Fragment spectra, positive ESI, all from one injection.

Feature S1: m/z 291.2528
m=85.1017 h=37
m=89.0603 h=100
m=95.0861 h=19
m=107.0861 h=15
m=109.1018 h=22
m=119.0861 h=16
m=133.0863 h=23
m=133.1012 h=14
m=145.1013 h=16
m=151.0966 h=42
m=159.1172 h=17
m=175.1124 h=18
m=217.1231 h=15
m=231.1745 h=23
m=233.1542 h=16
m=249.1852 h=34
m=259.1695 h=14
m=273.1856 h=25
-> Ion formula probably C16H35O4+. (p = 0.58). Elutes at 10.4 min.
Candidates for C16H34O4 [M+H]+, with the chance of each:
2-[2-(2-decoxyethoxy)ethoxy]ethanol, CCCCCCCCCCOCCOCCOCCO: 19%
2-[2-[2-(7-methylnonoxy)ethoxy]ethoxy]ethanol, CCC(C)CCCCCCOCCOCCOCCO: 7%
2-[2-[2-(8-methylnonoxy)ethoxy]ethoxy]ethanol, CC(C)CCCCCCCOCCOCCOCCO: 5%
2-[2-[2-(3-methylnonoxy)ethoxy]ethoxy]ethanol, CCCCCCC(C)CCOCCOCCOCCO: 5%
other: 64%
Annotated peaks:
151.0966 C6H15O4+
133.1012 C10H13+
119.0861 C9H11+
109.1018 C8H13+
107.0861 C8H11+
95.0861 C7H11+
85.1017 C6H13+

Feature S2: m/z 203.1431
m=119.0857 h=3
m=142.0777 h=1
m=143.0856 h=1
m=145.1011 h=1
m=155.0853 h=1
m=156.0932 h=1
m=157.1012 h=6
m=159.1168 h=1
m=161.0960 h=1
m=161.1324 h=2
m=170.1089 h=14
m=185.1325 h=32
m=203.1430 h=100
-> Ion C14H19O+, likely [M+H]+ of C14H18O; structure open. (p = 0.72). Elutes at 10.4 min.
Annotated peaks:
203.1430 C14H19O+ (precursor)
185.1325 C14H17+ loss of H2O
170.1089 C13H14+•
161.1324 C12H17+ loss of C2H2O
157.1012 C12H13+ loss of C2H6O
119.0857 C9H11+ loss of C5H8O

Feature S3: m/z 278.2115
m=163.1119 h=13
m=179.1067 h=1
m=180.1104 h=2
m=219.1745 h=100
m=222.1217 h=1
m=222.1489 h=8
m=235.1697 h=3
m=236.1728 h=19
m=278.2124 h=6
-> Ion formula probably C17H28NO2+. (p = 0.73). Elutes at 10.4 min.
Annotated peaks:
278.2124 C17H28NO2+ (precursor)
222.1489 C13H20NO2+ loss of C4H8
219.1745 C15H23O+ loss of C2H5NO
163.1119 C11H15O+

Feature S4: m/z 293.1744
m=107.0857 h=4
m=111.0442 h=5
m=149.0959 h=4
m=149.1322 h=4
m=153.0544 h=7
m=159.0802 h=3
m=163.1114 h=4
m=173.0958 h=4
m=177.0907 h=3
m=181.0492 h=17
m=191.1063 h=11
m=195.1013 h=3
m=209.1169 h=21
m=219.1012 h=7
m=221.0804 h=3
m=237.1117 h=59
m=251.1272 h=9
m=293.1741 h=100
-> Mass differences fit C4H8 to 237.1117. Small ions: 111.0442 C6H7O2+, 107.0857 C8H11+. Elutes at 10.4 min.

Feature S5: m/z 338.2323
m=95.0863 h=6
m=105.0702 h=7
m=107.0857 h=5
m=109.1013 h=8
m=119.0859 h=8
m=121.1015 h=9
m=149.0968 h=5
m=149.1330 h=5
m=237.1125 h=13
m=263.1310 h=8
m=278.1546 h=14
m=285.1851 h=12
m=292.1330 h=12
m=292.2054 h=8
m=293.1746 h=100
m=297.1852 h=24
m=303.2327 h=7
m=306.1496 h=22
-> Ion C19H32NO4+, likely [M+NH4]+ of C19H28O4; structure open. Elutes at 10.4 min.

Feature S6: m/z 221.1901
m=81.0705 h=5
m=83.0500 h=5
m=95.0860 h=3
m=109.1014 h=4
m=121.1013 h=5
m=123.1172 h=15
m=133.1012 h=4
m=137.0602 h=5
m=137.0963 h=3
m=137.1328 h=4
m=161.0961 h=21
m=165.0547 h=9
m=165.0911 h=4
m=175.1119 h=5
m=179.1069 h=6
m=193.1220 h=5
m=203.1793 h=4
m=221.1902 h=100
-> Ion C15H25O+, likely [M+H]+ of C15H24O; structure open. (p = 0.96). Elutes at 10.5 min.
Annotated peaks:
221.1902 C15H25O+ (precursor)
203.1793 C15H23+ loss of H2O
137.1328 C10H17+ loss of C5H8O
137.0963 C9H13O+ loss of C6H12
133.1012 C10H13+ loss of C5H12O
123.1172 C9H15+ loss of C6H10O
121.1013 C9H13+
109.1014 C8H13+
95.0860 C7H11+
83.0500 C5H7O+
81.0705 C6H9+

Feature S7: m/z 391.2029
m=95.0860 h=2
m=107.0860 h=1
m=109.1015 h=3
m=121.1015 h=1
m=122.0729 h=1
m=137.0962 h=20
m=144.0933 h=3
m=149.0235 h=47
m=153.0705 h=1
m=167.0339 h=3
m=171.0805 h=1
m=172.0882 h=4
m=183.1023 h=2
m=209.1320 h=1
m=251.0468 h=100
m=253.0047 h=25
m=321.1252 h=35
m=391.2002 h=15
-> Ion C22H32O4P+, likely [M+H]+ of C22H31O4P; structure open. (p = 0.96). Elutes at 10.5 min.
Candidates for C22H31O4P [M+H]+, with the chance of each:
bis[4-(2-methylbutan-2-yl)phenyl] hydrogen phosphate, CCC(C)(C)c1ccc(OP(=O)(O)Oc2ccc(C(C)(C)CC)cc2)cc1: 11%
other: 89%
Annotated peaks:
391.2002 C22H32O4P+ (precursor)
321.1252 C17H22O4P+ loss of C5H10
251.0468 C12H12O4P+
137.0962 C9H13O+

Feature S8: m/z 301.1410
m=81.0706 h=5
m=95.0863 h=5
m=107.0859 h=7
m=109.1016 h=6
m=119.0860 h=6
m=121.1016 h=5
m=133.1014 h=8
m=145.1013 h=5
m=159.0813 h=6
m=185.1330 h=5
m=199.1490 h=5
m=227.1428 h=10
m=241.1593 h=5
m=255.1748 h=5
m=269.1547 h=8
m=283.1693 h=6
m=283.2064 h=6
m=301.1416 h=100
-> Ion C16H22NaO4+, likely [M+Na]+ of C16H22O4; structure open. (p = 0.88). Elutes at 10.6 min.
Annotated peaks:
301.1416 C16H22NaO4+ (precursor)
199.1490 C15H19+
185.1330 C14H17+
159.0813 C11H11O+
145.1013 C11H13+
133.1014 C10H13+
121.1016 C9H13+
119.0860 C9H11+
109.1016 C8H13+
107.0859 C8H11+
95.0863 C7H11+
81.0706 C6H9+

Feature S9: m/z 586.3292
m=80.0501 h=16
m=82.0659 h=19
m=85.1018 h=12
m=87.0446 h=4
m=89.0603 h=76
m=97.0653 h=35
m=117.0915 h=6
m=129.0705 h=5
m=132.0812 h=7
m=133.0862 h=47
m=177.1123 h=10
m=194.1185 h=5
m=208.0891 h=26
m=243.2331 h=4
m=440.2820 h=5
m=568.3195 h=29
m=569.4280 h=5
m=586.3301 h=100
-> Mass differences fit H2O to 568.3195. Small ions: 133.0862 C6H13O3+, 132.0812 C9H10N+, 129.0705 C10H9+, 117.0915 C6H13O2+, 97.0653 C6H9O+, 89.0603 C4H9O2+, 87.0446 C4H7O2+, 85.1018 C6H13+, 82.0659 C5H8N+, 80.0501 C5H6N+. Possible markers: 133.0862 (polyethylene glycol unit), 89.0603 (polyethylene glycol unit). Elutes at 10.6 min.

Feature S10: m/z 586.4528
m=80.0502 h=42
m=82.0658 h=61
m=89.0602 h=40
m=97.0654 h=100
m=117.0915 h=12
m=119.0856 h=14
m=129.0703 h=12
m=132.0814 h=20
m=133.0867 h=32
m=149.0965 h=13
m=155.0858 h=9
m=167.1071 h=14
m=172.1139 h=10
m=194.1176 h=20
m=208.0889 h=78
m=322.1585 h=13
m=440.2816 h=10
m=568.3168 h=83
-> Ion formula probably C29H64NO10+. A better scan would help confirm this. (p = 0.86). Elutes at 10.6 min.
Annotated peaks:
194.1176 C11H16NO2+
167.1071 C10H15O2+
155.0858 C12H11+
149.0965 C10H13O+
133.0867 C6H13O3+
129.0703 C10H9+
119.0856 C9H11+
117.0915 C6H13O2+
97.0654 C6H9O+
89.0602 C4H9O2+

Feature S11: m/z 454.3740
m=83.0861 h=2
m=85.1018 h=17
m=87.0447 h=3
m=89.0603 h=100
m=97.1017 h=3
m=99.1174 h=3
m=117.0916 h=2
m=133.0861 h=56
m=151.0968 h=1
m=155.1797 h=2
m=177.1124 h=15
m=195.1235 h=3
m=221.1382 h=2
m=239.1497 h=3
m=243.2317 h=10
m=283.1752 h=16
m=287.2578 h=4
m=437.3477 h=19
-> Tentatively CCCCCCCCCCCOCCOCCOCCOCCOCCOCCO or a related isomer (C23H48O7, [M+NH4]+). (p = 0.66). Elutes at 10.6 min.
Candidates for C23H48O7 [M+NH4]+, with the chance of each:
CCCCCCCCCCCOCCOCCOCCOCCOCCOCCO: 66%
other: 34%
Annotated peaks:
437.3477 C23H49O7+ loss of NH3
283.1752 C12H27O7+
177.1124 C8H17O4+
133.0861 C6H13O3+
89.0603 C4H9O2+
85.1018 C6H13+

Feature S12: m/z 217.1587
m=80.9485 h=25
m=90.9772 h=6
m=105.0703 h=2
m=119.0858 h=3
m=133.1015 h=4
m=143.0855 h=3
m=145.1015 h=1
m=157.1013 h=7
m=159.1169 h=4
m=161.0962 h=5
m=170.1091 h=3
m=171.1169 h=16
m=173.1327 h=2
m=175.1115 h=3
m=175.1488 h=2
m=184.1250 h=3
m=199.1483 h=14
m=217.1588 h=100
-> Composition C15H21O+; not identified further. (p = 1.00). Elutes at 10.6 min.
Annotated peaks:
217.1588 C15H21O+ (precursor)
199.1483 C15H19+ loss of H2O
184.1250 C14H16+•
175.1488 C13H19+ loss of C2H2O
175.1115 C12H15O+ loss of C3H6
173.1327 C13H17+ loss of C2H4O
171.1169 C13H15+ loss of C2H6O
170.1091 C13H14+•
161.0962 C11H13O+ loss of C4H8
159.1169 C12H15+ loss of C3H6O
157.1013 C12H13+ loss of C3H8O
145.1015 C11H13+ loss of C4H8O
143.0855 C11H11+ loss of C4H10O
133.1015 C10H13+ loss of C5H8O
119.0858 C9H11+ loss of C6H10O
105.0703 C8H9+

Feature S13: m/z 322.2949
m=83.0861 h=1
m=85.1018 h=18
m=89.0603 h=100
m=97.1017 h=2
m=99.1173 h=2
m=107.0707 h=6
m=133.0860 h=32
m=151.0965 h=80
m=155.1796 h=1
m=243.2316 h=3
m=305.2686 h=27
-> Tentatively 2-[2-(2-undecoxyethoxy)ethoxy]ethanol, CCCCCCCCCCCOCCOCCOCCO or a related isomer (C17H36O4, [M+NH4]+). Class: Organooxygen compounds. (p = 0.69). Elutes at 10.6 min.
Candidates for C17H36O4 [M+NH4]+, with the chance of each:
2-[2-(2-undecoxyethoxy)ethoxy]ethanol, CCCCCCCCCCCOCCOCCOCCO: 69%
2-[2-[2-(9-methyldecoxy)ethoxy]ethoxy]ethanol, CC(C)CCCCCCCCOCCOCCOCCO: 7%
other: 24%
Annotated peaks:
151.0965 C6H15O4+
107.0707 C4H11O3+
85.1018 C6H13+

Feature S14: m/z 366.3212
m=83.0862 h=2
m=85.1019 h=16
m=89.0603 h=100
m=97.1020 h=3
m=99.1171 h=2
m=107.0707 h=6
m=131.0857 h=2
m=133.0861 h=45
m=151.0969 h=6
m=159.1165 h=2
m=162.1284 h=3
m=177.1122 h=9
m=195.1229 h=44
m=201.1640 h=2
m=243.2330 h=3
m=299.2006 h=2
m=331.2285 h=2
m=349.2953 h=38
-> Tentatively 2-[2-[2-(2-undecoxyethoxy)ethoxy]ethoxy]ethanol, CCCCCCCCCCCOCCOCCOCCOCCO or a related isomer (C19H40O5, [M+NH4]+). Class: Organooxygen compounds. (p = 0.51). Elutes at 10.7 min.
Candidates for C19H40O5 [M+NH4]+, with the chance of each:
2-[2-[2-(2-undecoxyethoxy)ethoxy]ethoxy]ethanol, CCCCCCCCCCCOCCOCCOCCOCCO: 27%
other: 73%
Annotated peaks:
349.2953 C19H41O5+ loss of NH3
195.1229 C8H19O5+
151.0969 C6H15O4+
107.0707 C4H11O3+
85.1019 C6H13+

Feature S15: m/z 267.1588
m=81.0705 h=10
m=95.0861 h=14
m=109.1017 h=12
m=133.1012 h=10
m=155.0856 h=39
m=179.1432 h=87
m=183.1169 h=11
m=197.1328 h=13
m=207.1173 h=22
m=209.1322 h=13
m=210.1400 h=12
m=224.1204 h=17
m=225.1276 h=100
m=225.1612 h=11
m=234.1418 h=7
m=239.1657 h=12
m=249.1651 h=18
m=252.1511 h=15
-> Ion formula probably C15H23O4+. Elutes at 10.7 min.

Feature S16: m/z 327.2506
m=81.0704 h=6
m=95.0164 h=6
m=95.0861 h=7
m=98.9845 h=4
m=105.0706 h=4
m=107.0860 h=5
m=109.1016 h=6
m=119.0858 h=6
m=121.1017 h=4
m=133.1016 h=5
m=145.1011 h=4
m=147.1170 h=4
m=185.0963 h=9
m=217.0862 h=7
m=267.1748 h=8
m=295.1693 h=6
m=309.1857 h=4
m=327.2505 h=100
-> Composition C17H36NaO4+; not identified further. Another ion of the same compound would help confirm this. Elutes at 10.7 min.

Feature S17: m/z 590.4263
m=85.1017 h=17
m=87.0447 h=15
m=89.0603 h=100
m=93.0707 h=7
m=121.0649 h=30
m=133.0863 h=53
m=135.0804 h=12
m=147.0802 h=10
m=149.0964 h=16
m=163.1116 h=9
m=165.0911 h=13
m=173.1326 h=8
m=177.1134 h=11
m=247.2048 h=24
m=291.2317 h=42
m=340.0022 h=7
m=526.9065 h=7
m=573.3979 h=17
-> Tentatively CCCCCCCCCc1ccc(OCCOCCOCCOCCOCCOCCOCCOCCO)cc1 or a related isomer (C31H56O9, [M+NH4]+). Class: Phenol ethers. (p = 0.52). Elutes at 10.7 min.
Candidates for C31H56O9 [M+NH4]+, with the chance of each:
CCCCCCCCCc1ccc(OCCOCCOCCOCCOCCOCCOCCOCCO)cc1: 30%
CCCCCCC(C)(C)c1ccc(OCCOCCOCCOCCOCCOCCOCCOCCO)cc1: 20%
other: 50%
Annotated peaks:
173.1326 C13H17+
165.0911 C10H13O2+
163.1116 C11H15O+
149.0964 C10H13O+
147.0802 C10H11O+
135.0804 C9H11O+
121.0649 C8H9O+
93.0707 C7H9+
87.0447 C4H7O2+
85.1017 C6H13+

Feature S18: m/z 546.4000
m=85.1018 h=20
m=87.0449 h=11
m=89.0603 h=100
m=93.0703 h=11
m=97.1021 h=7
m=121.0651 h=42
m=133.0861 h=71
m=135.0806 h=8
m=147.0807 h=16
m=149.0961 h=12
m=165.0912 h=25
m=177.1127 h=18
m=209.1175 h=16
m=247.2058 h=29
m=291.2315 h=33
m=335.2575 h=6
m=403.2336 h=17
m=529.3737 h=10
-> Tentatively CCCCCCCCCc1ccc(OCCOCCOCCOCCOCCOCCOCCO)cc1 or a related isomer (C29H52O8, [M+NH4]+). (p = 0.52). Elutes at 10.7 min.
Candidates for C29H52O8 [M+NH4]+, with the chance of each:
CCCCCCCCCc1ccc(OCCOCCOCCOCCOCCOCCOCCO)cc1: 22%
CCCCCCC(C)(C)c1ccc(OCCOCCOCCOCCOCCOCCOCCO)cc1: 18%
other: 60%
Annotated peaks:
529.3737 C29H53O8+ loss of NH3
403.2336 C20H35O8+
247.2058 C17H27O+
209.1175 C12H17O3+
165.0912 C10H13O2+
149.0961 C10H13O+
147.0807 C10H11O+
135.0806 C9H11O+
121.0651 C8H9O+
97.1021 C7H13+
93.0703 C7H9+
87.0449 C4H7O2+
85.1018 C6H13+

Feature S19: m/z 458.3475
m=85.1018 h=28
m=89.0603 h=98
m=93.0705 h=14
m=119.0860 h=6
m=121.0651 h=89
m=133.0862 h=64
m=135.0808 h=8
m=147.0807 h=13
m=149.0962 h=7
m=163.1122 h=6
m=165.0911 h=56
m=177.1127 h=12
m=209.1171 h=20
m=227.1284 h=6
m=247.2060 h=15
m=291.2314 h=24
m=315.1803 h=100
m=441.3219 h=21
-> Tentatively CCCCCCCCCc1ccc(OCCOCCOCCOCCOCCO)cc1 or a related isomer (C25H44O6, [M+NH4]+). Class: Benzene and substituted derivatives. (p = 0.51). Elutes at 10.7 min.
Candidates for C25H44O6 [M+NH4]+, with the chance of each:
CCCCCCC(C)(C)c1ccc(OCCOCCOCCOCCOCCO)cc1: 28%
CCCCCCCCCc1ccc(OCCOCCOCCOCCOCCO)cc1: 14%
other: 58%
Annotated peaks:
441.3219 C25H45O6+ loss of NH3
315.1803 C16H27O6+
247.2060 C17H27O+
227.1284 C12H19O4+
209.1171 C12H17O3+
165.0911 C10H13O2+
163.1122 C11H15O+
149.0962 C10H13O+
147.0807 C10H11O+
135.0808 C9H11O+
121.0651 C8H9O+
119.0860 C9H11+
93.0705 C7H9+
85.1018 C6H13+

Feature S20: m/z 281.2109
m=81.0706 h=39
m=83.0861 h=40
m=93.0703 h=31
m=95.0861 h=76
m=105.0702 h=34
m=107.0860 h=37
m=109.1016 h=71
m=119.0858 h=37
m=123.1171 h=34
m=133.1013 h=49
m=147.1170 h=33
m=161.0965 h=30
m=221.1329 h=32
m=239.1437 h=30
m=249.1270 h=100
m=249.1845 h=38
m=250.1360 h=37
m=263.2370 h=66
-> Composition C17H29O3+; not identified further. (p = 0.99). Elutes at 10.7 min.
Annotated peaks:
147.1170 C11H15+
133.1013 C10H13+
123.1171 C9H15+
119.0858 C9H11+
109.1016 C8H13+
107.0860 C8H11+
105.0702 C8H9+
95.0861 C7H11+
93.0703 C7H9+
83.0861 C6H11+
81.0706 C6H9+

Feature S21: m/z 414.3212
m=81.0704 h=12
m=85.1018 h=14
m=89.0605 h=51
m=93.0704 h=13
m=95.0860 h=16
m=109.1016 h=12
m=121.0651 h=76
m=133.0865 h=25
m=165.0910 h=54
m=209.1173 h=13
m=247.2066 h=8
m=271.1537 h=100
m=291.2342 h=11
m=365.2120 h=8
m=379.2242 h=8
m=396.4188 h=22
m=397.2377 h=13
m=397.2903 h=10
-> Composition C23H44NO5+; not identified further. (p = 1.00). Elutes at 10.7 min.
Annotated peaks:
209.1173 C12H17O3+
165.0910 C10H13O2+
121.0651 C8H9O+
109.1016 C8H13+
95.0860 C7H11+
93.0704 C7H9+
85.1018 C6H13+
81.0704 C6H9+

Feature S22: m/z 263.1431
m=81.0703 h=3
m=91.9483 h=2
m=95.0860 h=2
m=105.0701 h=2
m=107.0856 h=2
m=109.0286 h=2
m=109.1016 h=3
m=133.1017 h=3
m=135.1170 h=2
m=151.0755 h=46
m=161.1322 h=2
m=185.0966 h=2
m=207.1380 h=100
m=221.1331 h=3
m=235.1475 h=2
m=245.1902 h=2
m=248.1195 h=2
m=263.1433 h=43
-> Composition C19H19O+; not identified further. Another ion of the same compound would help confirm this. Some main peaks are unassigned, so the spectrum may be mixed. Elutes at 10.8 min.

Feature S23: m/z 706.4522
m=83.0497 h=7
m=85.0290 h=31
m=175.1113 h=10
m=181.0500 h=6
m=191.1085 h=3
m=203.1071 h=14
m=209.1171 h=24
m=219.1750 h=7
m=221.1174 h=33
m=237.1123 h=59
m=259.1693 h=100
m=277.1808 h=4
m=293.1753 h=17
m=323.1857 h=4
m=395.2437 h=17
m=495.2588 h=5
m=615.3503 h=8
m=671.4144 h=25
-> Small ions: 85.0290 C4H5O2+, 83.0497 C5H7O+. Elutes at 10.8 min.

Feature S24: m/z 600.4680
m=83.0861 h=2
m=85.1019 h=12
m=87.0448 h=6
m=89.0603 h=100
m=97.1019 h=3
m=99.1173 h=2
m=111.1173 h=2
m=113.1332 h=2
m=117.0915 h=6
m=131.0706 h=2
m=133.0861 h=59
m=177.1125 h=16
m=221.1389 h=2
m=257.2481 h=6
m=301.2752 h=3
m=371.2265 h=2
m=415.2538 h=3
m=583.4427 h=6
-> Tentatively CCCCCCCCCCOCC(C)OCC(C)OCCOCCOCCOCCOCCOCCOCCO or a related isomer (C30H62O10, [M+NH4]+). (p = 0.52). Elutes at 10.8 min.
Candidates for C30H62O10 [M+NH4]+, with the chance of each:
CCCCCCCCCCOCC(C)OCC(C)OCCOCCOCCOCCOCCOCCOCCO: 41%
Polidocanol, CCCCCCCCCCCCOCCOCCOCCOCCOCCOCCOCCOCCOCCO: 3%
other: 56%
Annotated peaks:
583.4427 C30H63O10+ loss of NH3
257.2481 C16H33O2+
177.1125 C8H17O4+
133.0861 C6H13O3+
117.0915 C6H13O2+
89.0603 C4H9O2+
87.0448 C4H7O2+
85.1019 C6H13+

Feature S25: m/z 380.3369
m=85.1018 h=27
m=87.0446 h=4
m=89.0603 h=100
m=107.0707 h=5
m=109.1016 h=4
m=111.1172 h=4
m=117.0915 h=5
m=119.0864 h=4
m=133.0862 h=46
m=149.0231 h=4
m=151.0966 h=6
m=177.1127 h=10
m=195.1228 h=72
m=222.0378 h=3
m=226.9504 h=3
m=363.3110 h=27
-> Likely 3,6,9,12-Tetraoxatetracosan-1-ol, CCCCCCCCCCCCOCCOCCOCCOCCO or a close isomer (C20H42O5, [M+NH4]+). (p = 0.82). Elutes at 10.8 min.
Candidates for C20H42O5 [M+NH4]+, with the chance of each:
3,6,9,12-Tetraoxatetracosan-1-ol, CCCCCCCCCCCCOCCOCCOCCOCCO: 82%
2-[2-[2-[2-(3-methylundecoxy)ethoxy]ethoxy]ethoxy]ethanol, CCCCCCCCC(C)CCOCCOCCOCCOCCO: 6%
other: 12%
Annotated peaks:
363.3110 C20H43O5+ loss of NH3
195.1228 C8H19O5+
151.0966 C6H15O4+
119.0864 C9H11+
117.0915 C6H13O2+
109.1016 C8H13+
107.0707 C4H11O3+
85.1018 C6H13+

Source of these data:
Source given for the study: environmental samples
MS platform: Q Exactive
Preparation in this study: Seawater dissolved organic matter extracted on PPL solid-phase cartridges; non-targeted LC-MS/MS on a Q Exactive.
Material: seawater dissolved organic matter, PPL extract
Extract: PPL solid-phase extraction
Setting: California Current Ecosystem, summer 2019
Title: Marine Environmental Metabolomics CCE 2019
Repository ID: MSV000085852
